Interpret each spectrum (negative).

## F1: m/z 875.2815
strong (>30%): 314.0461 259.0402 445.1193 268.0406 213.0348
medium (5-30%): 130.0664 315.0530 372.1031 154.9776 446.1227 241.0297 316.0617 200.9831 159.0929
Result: By mass alone: 159.0929 C10H11N2-, 130.0664 C9H8N-. No formula scored well. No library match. Collision energy 50.

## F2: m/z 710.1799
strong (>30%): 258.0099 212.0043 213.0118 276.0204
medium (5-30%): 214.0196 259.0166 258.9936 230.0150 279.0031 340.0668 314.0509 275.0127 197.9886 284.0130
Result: No formula scored well. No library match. Collision energy 50.

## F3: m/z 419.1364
strong (>30%): 273.1032 [C18H13N2O-] 259.0875 [C17H11N2O-] 246.0797 [C16H10N2O-•] 288.1140 [C18H14N3O-]
medium (5-30%): 171.0562 [C10H7N2O-] 274.1070 260.0916 261.1032 [C17H13N2O-] 247.0853 272.0960 116.0504 [C8H6N-] 74.0246 [C2H4NO2-] 142.0660 [C10H8N-] 289.1183
Result: Ion formula probably C22H19N4O5-. Collision energy 50.

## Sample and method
Organism listed for the study: Homo sapiens
Project: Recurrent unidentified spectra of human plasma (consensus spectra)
